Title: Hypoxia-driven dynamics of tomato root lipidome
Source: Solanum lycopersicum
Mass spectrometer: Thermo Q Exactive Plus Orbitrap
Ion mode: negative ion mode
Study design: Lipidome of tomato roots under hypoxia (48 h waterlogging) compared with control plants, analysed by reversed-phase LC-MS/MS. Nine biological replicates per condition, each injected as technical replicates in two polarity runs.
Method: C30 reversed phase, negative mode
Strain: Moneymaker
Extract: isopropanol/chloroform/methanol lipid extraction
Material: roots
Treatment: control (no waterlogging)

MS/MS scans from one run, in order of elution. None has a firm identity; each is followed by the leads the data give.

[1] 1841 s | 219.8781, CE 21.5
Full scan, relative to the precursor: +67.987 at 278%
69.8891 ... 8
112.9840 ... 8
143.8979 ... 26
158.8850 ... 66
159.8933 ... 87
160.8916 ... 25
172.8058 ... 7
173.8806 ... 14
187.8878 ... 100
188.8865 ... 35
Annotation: Likely inorganic or metal-containing ion. (p = 0.80)

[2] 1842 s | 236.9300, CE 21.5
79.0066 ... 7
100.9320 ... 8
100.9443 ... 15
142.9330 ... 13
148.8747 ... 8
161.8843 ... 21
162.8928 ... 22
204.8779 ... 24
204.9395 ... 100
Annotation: Likely inorganic or metal-containing ion. (p = 0.80)

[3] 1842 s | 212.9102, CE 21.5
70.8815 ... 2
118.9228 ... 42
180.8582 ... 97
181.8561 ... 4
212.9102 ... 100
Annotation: Likely inorganic or metal-containing ion. (p = 0.80)

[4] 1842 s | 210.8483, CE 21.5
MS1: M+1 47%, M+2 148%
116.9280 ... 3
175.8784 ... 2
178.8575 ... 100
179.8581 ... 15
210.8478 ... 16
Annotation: Likely inorganic or metal-containing ion. (p = 0.80)

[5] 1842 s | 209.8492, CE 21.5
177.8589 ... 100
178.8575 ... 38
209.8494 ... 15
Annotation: Likely inorganic or metal-containing ion. (p = 0.80)

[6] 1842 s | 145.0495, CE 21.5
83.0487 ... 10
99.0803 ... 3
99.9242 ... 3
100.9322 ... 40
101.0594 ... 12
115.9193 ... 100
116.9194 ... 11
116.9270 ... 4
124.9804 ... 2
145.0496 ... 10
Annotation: Likely inorganic or metal-containing ion. (p = 0.80) The spectrum may be mixed.

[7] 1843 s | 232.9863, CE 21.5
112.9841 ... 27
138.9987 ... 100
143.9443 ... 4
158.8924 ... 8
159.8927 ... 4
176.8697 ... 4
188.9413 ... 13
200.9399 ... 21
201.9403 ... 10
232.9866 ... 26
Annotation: Likely inorganic or metal-containing ion. This scan alone may not settle the call. (p = 0.78) The spectrum may be mixed.

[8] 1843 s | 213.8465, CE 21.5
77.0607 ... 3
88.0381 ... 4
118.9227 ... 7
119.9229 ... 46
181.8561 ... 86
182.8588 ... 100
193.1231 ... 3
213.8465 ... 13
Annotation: Likely inorganic or metal-containing ion. (p = 0.80) The spectrum may be mixed.

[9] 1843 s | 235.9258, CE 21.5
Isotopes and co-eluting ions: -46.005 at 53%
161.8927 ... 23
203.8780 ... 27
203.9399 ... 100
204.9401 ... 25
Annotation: Likely inorganic or metal-containing ion. (p = 0.80)

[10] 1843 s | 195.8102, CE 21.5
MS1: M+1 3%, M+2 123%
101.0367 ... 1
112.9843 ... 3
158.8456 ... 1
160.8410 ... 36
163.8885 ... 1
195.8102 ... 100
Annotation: Likely inorganic or metal-containing ion. (p = 0.80)

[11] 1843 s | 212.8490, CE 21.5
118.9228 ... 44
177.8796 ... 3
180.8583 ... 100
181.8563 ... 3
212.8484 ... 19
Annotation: Likely inorganic or metal-containing ion. (p = 0.80) The spectrum may be mixed.

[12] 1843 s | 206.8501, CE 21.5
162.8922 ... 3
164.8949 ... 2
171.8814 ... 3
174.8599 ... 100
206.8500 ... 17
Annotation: Likely inorganic or metal-containing ion. (p = 0.80)

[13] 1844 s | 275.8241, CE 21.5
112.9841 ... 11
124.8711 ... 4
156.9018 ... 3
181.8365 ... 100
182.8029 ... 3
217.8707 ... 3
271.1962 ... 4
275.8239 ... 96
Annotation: Likely inorganic or metal-containing ion. This scan alone may not settle the call. (p = 0.78)

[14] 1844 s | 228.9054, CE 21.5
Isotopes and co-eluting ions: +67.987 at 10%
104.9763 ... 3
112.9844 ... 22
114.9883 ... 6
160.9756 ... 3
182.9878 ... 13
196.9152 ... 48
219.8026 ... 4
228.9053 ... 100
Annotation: Likely inorganic or metal-containing ion. (p = 0.80)

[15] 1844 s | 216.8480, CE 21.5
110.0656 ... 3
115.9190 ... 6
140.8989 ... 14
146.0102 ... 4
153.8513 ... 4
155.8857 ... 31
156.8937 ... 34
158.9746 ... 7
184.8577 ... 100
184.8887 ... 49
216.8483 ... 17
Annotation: Likely inorganic or metal-containing ion. (p = 0.80) The spectrum may be mixed.

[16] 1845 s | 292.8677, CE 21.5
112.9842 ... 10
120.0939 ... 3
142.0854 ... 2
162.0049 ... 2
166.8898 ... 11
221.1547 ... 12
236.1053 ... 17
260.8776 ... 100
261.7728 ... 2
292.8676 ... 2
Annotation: Likely inorganic or metal-containing ion. (p = 0.80)

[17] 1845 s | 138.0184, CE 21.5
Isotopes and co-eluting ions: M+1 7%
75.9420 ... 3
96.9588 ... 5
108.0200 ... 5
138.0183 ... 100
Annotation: Likely inorganic or metal-containing ion. This scan alone may not settle the call. (p = 0.78)

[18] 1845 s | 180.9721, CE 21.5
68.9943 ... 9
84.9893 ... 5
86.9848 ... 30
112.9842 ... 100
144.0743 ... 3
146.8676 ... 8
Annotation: Likely inorganic or metal-containing ion. (p = 0.80) The spectrum may be mixed.

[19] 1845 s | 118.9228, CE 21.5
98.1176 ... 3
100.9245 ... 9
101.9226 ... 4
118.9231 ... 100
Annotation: Likely inorganic or metal-containing ion. This scan alone may not settle the call. (p = 0.78) The spectrum may be mixed.

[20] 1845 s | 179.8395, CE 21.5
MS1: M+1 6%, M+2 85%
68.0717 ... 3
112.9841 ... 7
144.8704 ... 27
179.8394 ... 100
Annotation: Likely inorganic or metal-containing ion. This scan alone may not settle the call. (p = 0.78)

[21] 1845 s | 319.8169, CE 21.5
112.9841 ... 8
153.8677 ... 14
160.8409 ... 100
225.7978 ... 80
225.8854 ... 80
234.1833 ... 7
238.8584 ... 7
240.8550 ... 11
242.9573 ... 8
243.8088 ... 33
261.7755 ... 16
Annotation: Likely inorganic or metal-containing ion. (p = 0.80)

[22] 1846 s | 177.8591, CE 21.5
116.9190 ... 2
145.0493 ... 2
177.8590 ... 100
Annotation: Likely inorganic or metal-containing ion. This scan alone may not settle the call. (p = 0.78)

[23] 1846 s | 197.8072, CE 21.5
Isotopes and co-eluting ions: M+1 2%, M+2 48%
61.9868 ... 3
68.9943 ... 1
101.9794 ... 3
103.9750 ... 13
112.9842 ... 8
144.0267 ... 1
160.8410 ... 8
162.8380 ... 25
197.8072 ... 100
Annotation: Likely inorganic or metal-containing ion. (p = 0.80)

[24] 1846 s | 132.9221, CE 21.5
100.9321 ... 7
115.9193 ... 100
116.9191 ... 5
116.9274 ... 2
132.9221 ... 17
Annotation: Likely inorganic or metal-containing ion. This scan alone may not settle the call. (p = 0.78)

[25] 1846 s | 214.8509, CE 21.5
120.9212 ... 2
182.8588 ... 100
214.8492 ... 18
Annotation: Likely inorganic or metal-containing ion. This scan alone may not settle the call. (p = 0.78) The spectrum may be mixed.

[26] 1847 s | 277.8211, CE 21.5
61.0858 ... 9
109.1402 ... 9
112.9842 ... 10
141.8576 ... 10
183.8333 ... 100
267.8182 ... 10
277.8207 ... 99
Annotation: Likely inorganic or metal-containing ion. This scan alone may not settle the call. (p = 0.78)

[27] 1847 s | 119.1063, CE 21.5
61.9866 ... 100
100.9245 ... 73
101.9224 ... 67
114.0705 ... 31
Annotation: Likely inorganic or metal-containing ion. This scan alone may not settle the call. (p = 0.78) The spectrum may be mixed.

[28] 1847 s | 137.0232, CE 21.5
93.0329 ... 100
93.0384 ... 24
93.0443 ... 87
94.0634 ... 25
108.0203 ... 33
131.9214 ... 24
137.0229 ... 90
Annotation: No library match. No formula scored well. Neutral losses: CO2 to 93.0329. The spectrum may be mixed.

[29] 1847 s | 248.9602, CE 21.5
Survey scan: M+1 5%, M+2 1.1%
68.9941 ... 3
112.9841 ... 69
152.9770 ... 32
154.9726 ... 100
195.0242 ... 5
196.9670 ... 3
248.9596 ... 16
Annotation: Likely inorganic or metal-containing ion. (p = 0.80)
